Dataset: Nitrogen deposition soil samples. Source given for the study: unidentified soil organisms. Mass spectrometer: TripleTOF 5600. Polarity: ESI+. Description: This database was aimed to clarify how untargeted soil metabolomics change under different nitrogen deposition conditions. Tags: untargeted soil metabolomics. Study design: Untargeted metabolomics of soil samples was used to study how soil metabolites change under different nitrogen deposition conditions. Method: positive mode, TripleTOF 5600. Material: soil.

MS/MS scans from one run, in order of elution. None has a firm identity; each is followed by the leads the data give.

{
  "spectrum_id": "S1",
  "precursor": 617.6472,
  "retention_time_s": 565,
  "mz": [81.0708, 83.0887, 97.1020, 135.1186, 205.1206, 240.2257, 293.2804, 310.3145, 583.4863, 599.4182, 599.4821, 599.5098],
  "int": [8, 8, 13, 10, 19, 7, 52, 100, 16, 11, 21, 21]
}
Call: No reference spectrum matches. No formula scored well. By mass alone: 97.1020 C7H13+, 81.0708 C6H9+.

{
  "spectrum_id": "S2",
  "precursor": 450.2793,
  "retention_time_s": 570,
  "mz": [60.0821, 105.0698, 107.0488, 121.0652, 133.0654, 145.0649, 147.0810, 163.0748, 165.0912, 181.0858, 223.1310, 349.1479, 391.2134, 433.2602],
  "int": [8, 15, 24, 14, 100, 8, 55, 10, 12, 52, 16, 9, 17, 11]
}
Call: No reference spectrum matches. Ranked ion formulas (unconfirmed): C24H40N3O3S+ (score 0.08, explains 85%). By mass alone: 105.0698 C8H9+, 60.0821 C3H10N+.

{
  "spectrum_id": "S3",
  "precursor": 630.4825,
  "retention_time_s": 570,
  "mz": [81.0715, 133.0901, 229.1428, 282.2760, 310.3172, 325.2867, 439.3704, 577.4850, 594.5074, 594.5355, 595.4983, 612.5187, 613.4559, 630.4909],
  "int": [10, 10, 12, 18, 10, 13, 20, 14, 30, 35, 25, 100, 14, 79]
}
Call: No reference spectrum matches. No formula scored well. Precursor loses NH3 to 613.4559, HCl to 594.5074.

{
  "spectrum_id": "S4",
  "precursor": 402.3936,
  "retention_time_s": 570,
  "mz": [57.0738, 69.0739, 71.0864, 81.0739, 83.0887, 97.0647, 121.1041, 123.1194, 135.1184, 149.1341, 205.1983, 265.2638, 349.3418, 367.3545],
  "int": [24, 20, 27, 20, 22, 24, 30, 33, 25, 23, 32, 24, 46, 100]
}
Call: Ion formula probably C24H52NO3+. Another ion of the same compound would help confirm this.

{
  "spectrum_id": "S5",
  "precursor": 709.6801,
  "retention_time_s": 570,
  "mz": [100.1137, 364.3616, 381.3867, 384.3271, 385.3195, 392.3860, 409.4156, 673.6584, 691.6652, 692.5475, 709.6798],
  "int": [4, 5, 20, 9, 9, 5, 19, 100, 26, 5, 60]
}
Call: C44H89N2O4+; most likely C44H88N2O4 as [M+H]+. No structure assigned. Class: Fatty Acyls. Estimated probability 0.90.
Peaks: 381.3867 C24H49N2O+; 384.3271 C26H42NO+; 409.4156 C26H53N2O+; 673.6584 C44H85N2O2+ (2 H2O lost); 709.6798 C44H89N2O4+ precursor
Ranked candidates for C44H88N2O4 [M+H]+: CCCCCCC(O)CCCCCCCCCCC(=O)NCCCCCCCCNC(=O)CCCCCCCCCCC(O)CCCCCC (in silico) 13%; 2-hydroxy-N-[4-(2-hydroxyicosanoylamino)butyl]icosanamide, CCCCCCCCCCCCCCCCCCC(O)C(=O)NCCCCNC(=O)C(O)CCCCCCCCCCCCCCCCCC 4%; CCCCCCCCC(O)CCCCCCCCCCC(=O)NCCCCCCNC(=O)CCCCCCCCCCC(O)CCCCCC (in silico) 3%; not listed 80%

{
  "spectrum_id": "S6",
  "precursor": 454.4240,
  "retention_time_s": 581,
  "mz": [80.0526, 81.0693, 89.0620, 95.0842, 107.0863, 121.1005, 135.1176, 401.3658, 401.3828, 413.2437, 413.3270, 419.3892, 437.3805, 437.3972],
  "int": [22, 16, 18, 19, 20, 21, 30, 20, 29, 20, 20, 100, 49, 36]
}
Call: Ion formula probably C28H56NO3+. Estimated probability 0.60.
Peaks: 81.0693 C6H9+; 107.0863 C8H11+; 121.1005 C9H13+; 135.1176 C10H15+; 419.3892 C28H51O2+ (H2O + NH3 lost); 437.3972 C28H53O3+ (NH3 lost)

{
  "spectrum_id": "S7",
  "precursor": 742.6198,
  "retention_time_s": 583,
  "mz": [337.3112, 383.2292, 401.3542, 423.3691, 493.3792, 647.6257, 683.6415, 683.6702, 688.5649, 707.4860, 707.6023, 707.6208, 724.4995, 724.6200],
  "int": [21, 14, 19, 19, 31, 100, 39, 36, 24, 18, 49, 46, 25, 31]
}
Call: Likely the lipid HexCer 37:1;O2 (C43H83NO8, [M+H]+).

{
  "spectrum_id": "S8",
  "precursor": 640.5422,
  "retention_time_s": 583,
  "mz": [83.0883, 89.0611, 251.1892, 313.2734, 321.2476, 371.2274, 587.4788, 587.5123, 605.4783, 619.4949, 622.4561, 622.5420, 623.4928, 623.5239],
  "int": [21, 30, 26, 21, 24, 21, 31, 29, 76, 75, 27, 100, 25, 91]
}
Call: Ion formula probably C40H75KNO2+. Another ion of the same compound would help confirm this.
